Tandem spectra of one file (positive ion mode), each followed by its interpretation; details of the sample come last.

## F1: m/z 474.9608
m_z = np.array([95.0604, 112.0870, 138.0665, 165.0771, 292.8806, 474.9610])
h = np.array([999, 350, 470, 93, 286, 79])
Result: Tentatively COC1=C(Br)C(O)C2(C=C1Br)CC(C(=O)NCCc1cnc[nH]1)=NO2 (C15H16Br2N4O4, [M+H]+). Confidence 0.56.
Peak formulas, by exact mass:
  95.0604 C5H7N2+
  112.0870 C5H10N3+
  138.0665 C6H8N3O+
  165.0771 C7H9N4O+
  292.8806 C8H7Br2O2+ (loss of C7H10N4O2)
  474.9610 C15H17Br2N4O4+ (precursor)
Ranked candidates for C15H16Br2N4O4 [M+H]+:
  COC1=C(Br)C(O)C2(C=C1Br)CC(C(=O)NCCc1cnc[nH]1)=NO2: 0.56
  COc1c(Br)cc(CC(=NO)C(=O)NCCc2c[nH]cn2)c(O)c1Br: 0.15
  something else: 0.29

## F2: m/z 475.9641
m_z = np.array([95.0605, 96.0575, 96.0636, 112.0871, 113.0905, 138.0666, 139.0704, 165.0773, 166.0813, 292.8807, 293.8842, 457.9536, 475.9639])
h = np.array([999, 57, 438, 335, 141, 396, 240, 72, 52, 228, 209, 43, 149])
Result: Likely formula C15H16Br2N4O4 ([M+H]+, ion C15H17Br2N4O4+). The selected precursor is its M+1 isotope peak. Confidence 0.88.

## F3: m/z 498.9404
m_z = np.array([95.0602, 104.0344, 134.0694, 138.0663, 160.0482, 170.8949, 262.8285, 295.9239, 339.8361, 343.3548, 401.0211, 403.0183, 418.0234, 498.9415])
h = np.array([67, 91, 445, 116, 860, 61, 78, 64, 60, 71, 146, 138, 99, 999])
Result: Small ions: 138.0663 C6H8N3O+, 104.0344 C3H6NO3+, 95.0602 C5H7N2+.

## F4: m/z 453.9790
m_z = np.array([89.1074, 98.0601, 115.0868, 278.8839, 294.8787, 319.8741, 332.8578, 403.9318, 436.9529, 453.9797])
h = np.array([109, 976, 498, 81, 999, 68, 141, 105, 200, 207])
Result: Likely inorganic or metal-containing ion. Confidence 0.80.

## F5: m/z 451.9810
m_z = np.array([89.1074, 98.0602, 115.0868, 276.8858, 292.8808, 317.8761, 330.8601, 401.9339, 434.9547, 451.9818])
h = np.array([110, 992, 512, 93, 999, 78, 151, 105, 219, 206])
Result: Tentatively COC1=C(Br)C(O)C2(C=C1Br)CC(C(=O)NCCCCN)=NO2 or a related isomer (C14H19Br2N3O4, [M+H]+). Confidence 0.50.
Peak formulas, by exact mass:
  89.1074 C4H13N2+
  98.0602 C5H8NO+
  115.0868 C5H11N2O+
  276.8858 C8H7Br2O+ (loss of C6H13N3O3)
  292.8808 C8H7Br2O2+ (loss of C6H13N3O2)
  317.8761 C9H6Br2NO2+ (loss of C5H14N2O2)
  434.9547 C14H17Br2N2O4+ (loss of NH3)
  451.9818 C14H20Br2N3O4+ (precursor)
Ranked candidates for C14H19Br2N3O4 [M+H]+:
  COC1=C(Br)C(O)C2(C=C1Br)CC(C(=O)NCCCCN)=NO2: 0.33
  COc1c(Br)cc(CC(=NO)C(=O)NCCCCN)c(O)c1Br: 0.25
  something else: 0.42

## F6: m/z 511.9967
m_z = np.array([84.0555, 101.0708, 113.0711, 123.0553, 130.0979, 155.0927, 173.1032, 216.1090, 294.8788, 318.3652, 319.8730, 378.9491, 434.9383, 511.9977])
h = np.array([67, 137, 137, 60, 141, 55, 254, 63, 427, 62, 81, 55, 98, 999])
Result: Small ions: 173.1032 C6H13N4O2+, 155.0927 C6H11N4O+, 130.0979 C5H12N3O+, 123.0553 C6H7N2O+, 113.0711 C5H9N2O+, 101.0708 C4H9N2O+, 84.0555 C3H6N3+.

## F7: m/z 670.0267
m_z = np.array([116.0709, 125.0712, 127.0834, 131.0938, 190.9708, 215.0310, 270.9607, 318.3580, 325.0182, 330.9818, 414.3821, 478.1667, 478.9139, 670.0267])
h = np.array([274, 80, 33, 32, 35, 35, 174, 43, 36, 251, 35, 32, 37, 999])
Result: Small ions: 125.0712 C6H9N2O+, 116.0709 C5H10NO2+.

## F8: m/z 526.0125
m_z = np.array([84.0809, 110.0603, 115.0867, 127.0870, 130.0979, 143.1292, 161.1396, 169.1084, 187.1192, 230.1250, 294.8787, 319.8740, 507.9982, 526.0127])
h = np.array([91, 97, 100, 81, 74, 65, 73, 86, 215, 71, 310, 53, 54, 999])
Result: Small ions: 169.1084 C7H13N4O+, 161.1396 C6H17N4O+, 143.1292 C6H15N4+, 130.0979 C5H12N3O+, 127.0870 C6H11N2O+, 115.0867 C5H11N2O+, 110.0603 C6H8NO+, 84.0809 C5H10N+.

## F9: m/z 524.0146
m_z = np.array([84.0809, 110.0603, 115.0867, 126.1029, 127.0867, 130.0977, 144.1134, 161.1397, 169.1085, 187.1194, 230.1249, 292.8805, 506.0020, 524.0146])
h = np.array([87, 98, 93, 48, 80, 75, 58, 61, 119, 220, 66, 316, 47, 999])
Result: Small ions: 169.1085 C7H13N4O+, 161.1397 C6H17N4O+, 144.1134 C6H14N3O+, 130.0977 C5H12N3O+, 127.0867 C6H11N2O+, 126.1029 C6H12N3+, 115.0867 C5H11N2O+, 110.0603 C6H8NO+, 84.0809 C5H10N+.

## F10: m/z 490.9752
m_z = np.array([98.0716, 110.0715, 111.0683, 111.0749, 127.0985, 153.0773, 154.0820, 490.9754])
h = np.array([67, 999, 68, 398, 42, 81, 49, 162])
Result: Small ions: 153.0773 C6H9N4O+, 110.0715 C5H8N3+, 98.0716 C4H8N3+.

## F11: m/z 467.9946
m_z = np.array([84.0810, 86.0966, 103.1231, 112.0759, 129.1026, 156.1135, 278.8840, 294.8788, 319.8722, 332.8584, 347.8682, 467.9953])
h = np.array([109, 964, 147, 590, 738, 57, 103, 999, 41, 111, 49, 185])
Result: Small ions: 156.1135 C7H14N3O+, 129.1026 C6H13N2O+, 112.0759 C6H10NO+, 103.1231 C5H15N2+, 86.0966 C5H12N+, 84.0810 C5H10N+. Tentative formulas, best first: C18H16BrClN3O5+ (score 0.12, explains 83%).

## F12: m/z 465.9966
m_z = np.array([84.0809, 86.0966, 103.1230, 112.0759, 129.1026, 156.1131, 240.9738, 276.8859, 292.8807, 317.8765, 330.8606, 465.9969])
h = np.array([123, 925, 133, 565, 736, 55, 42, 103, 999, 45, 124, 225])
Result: Small ions: 156.1131 C7H14N3O+, 129.1026 C6H13N2O+, 112.0759 C6H10NO+, 103.1230 C5H15N2+, 86.0966 C5H12N+, 84.0809 C5H10N+.

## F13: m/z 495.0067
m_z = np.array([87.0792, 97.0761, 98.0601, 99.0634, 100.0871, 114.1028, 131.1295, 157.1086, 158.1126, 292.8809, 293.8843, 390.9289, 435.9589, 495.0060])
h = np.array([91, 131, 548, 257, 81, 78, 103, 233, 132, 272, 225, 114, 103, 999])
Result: Likely formula C15H21Br2N5O4 ([M+H]+, ion C15H22Br2N5O4+). The selected precursor is its M+1 isotope peak. Confidence 0.87.

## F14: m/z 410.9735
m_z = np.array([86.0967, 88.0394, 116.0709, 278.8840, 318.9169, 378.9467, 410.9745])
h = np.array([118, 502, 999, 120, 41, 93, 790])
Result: Small ions: 116.0709 C5H10NO2+, 88.0394 C3H6NO2+, 86.0967 C5H12N+.

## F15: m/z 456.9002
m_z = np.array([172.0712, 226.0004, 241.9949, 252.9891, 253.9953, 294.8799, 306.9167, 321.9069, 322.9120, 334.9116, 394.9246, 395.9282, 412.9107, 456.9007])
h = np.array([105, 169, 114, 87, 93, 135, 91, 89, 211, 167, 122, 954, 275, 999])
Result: Likely inorganic or metal-containing ion. Confidence 0.80.

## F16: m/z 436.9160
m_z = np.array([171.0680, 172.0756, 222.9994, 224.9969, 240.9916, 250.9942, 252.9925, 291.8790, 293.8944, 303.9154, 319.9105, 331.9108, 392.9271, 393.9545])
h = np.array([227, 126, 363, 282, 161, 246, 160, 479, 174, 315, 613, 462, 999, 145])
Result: Mass differences fit CO2 to 392.9271. Small ions: 172.0756 C11H10NO+.

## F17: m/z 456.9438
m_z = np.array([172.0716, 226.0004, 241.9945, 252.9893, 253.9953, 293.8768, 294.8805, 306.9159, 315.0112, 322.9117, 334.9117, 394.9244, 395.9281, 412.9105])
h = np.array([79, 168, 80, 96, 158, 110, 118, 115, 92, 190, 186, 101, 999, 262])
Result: Likely inorganic or metal-containing ion. Confidence 0.65.

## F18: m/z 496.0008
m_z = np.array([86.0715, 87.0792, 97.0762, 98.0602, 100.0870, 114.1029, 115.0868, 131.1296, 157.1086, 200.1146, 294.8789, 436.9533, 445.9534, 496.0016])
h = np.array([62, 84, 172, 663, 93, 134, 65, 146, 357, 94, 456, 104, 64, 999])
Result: Tentative composition C15H22Br2N5O4+. The selected precursor is its M+2 isotope peak. Confidence 0.54.

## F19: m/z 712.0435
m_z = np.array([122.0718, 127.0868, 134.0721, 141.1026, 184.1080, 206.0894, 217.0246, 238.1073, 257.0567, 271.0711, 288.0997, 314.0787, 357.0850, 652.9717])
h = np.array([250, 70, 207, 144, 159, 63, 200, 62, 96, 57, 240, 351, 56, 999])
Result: Mass differences fit C3H9N to 652.9717. Small ions: 141.1026 C7H13N2O+, 127.0868 C6H11N2O+, 122.0718 C6H8N3+.

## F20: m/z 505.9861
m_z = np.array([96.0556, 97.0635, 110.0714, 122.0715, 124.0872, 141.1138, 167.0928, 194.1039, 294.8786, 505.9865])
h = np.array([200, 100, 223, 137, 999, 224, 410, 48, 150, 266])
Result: Small ions: 167.0928 C7H11N4O+, 141.1138 C6H13N4+, 124.0872 C6H10N3+, 122.0715 C6H8N3+, 110.0714 C5H8N3+, 96.0556 C4H6N3+.

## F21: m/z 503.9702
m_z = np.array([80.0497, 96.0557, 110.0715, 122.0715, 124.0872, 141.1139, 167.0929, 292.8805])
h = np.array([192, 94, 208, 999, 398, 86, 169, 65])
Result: Small ions: 167.0929 C7H11N4O+, 141.1139 C6H13N4+, 124.0872 C6H10N3+, 122.0715 C6H8N3+, 110.0715 C5H8N3+, 96.0557 C4H6N3+, 80.0497 C5H6N+.

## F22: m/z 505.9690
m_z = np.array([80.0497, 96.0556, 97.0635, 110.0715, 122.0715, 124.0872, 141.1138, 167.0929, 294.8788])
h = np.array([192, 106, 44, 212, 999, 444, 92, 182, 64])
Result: Small ions: 167.0929 C7H11N4O+, 141.1138 C6H13N4+, 124.0872 C6H10N3+, 122.0715 C6H8N3+, 110.0715 C5H8N3+, 96.0556 C4H6N3+, 80.0497 C5H6N+.

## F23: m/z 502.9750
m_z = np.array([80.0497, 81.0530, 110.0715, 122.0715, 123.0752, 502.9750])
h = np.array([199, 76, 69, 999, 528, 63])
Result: Ion formula C16H18Br2N5O4+; adduct and structure open. The selected precursor is its M+1 isotope peak. Confidence 0.94.

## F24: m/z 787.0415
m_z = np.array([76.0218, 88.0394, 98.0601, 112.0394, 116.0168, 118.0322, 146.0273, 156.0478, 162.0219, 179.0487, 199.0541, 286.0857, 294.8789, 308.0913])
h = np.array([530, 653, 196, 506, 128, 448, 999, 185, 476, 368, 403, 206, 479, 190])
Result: Small ions: 112.0394 C5H6NO2+, 98.0601 C5H8NO+, 88.0394 C3H6NO2+.

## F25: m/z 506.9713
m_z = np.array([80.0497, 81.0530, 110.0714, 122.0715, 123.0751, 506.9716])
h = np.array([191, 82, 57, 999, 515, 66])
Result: Small ions: 122.0715 C6H8N3+, 110.0714 C5H8N3+, 80.0497 C5H6N+.

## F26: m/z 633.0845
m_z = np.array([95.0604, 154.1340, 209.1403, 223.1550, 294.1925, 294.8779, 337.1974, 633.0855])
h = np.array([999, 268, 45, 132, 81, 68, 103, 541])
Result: Small ions: 154.1340 C8H16N3+, 95.0604 C5H7N2+.

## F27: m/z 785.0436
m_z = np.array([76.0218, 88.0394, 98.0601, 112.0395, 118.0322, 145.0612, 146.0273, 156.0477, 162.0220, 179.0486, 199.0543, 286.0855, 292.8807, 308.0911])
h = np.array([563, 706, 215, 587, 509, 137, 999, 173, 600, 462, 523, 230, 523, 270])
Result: Small ions: 145.0612 C5H9N2O3+, 112.0395 C5H6NO2+, 98.0601 C5H8NO+, 88.0394 C3H6NO2+.

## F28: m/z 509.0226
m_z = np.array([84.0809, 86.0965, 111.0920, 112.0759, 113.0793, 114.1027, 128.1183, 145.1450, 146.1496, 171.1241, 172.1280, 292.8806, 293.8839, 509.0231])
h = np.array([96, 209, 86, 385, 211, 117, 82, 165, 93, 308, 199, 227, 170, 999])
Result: Likely formula C16H23Br2N5O4 ([M+H]+, ion C16H24Br2N5O4+). The selected precursor is its M+1 isotope peak. Confidence 0.89.

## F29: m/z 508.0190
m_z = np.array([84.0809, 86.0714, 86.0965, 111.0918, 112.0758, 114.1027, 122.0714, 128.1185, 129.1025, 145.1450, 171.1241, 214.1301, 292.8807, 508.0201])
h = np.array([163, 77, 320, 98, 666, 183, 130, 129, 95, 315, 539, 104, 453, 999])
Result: Tentatively Aplysinamisine II, COC1=C(Br)C(O)C2(C=C1Br)CC(C(=O)NCCCCCN=C(N)N)=NO2 or a related isomer (C16H23Br2N5O4, [M+H]+). Confidence 0.50.
Peak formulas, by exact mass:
  84.0809 C5H10N+
  86.0714 C3H8N3+
  86.0965 C5H12N+
  111.0918 C6H11N2+
  112.0758 C6H10NO+
  114.1027 C5H12N3+
  122.0714 C6H8N3+
  128.1185 C6H14N3+
  129.1025 C6H13N2O+
  145.1450 C6H17N4+
  171.1241 C7H15N4O+
  214.1301 C8H16N5O2+
  292.8807 C8H7Br2O2+
  508.0201 C16H24Br2N5O4+ (precursor)

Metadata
Instrument: Q Exactive
Preparation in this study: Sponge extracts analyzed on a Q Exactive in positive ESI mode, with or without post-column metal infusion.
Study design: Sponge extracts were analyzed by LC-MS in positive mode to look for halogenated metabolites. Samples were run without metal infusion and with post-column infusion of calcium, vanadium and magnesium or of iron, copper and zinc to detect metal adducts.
Method: positive mode, V/Ca/Mg infusion
Material: sponge extract
Project: 06102022 QE pos-mode
Accession: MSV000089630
